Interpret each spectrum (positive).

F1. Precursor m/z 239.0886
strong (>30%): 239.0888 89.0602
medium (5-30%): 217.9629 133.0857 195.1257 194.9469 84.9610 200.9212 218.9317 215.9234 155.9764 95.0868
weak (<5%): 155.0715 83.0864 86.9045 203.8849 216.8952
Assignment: [M+Na]+ of C10H16O5; best candidate, uncertain: Lactone G (AA-DEG), O=C1CCCCC(=O)OCCOCCO1. Another ion of the same compound would help confirm this. Observed at 16 s.
Assigned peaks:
  83.0864 = C6H11+ (loss of C4H5NaO5)
  89.0602 = C4H9O2+ (loss of C6H7NaO3)
  95.0868 = C7H11+ (loss of C3H5NaO5)
  239.0888 = C10H16NaO5+ (precursor)

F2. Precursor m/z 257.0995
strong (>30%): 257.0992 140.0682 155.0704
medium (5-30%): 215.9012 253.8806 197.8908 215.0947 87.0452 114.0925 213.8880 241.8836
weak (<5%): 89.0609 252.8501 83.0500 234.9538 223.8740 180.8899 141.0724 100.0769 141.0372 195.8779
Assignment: The ion is C10H18NaO6+. Another ion of the same compound would help confirm this. Some main peaks are unassigned, so the spectrum may be mixed. Observed at 14 s.

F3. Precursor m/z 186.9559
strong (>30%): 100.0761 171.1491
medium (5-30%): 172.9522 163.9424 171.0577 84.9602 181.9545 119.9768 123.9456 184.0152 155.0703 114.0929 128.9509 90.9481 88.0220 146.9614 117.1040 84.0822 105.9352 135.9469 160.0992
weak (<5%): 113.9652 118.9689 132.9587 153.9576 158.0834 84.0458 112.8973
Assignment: Likely inorganic or metal-containing ion. A better scan would help confirm this. Observed at 18 s.

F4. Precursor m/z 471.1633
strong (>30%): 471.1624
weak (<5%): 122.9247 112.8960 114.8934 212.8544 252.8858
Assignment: The ion is C20H32KO10+. Another ion of the same compound would help confirm this. Observed at 18 s.

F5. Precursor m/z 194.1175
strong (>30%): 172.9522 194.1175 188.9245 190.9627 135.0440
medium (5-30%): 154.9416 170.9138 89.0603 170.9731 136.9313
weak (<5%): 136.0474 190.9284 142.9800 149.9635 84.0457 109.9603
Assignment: The ion is C11H16NO2+. A better scan would help confirm this. Some main peaks are unassigned, so the spectrum may be mixed. Observed at 17 s.

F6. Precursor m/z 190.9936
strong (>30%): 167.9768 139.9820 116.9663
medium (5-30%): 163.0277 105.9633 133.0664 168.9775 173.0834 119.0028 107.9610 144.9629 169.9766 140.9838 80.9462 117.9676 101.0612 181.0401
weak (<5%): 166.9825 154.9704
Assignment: Likely inorganic or metal-containing ion. Observed at 15 s.

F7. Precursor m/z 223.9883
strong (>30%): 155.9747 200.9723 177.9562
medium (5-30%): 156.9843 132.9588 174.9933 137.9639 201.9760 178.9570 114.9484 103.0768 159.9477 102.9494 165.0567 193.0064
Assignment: Likely inorganic or metal-containing ion. Observed at 13 s.

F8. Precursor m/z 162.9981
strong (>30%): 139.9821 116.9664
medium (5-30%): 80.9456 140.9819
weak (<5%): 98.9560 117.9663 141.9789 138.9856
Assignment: Likely inorganic or metal-containing ion. Observed at 13 s.

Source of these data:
Source: Homo sapiens
Mass spectrometer: Q Exactive
Preparation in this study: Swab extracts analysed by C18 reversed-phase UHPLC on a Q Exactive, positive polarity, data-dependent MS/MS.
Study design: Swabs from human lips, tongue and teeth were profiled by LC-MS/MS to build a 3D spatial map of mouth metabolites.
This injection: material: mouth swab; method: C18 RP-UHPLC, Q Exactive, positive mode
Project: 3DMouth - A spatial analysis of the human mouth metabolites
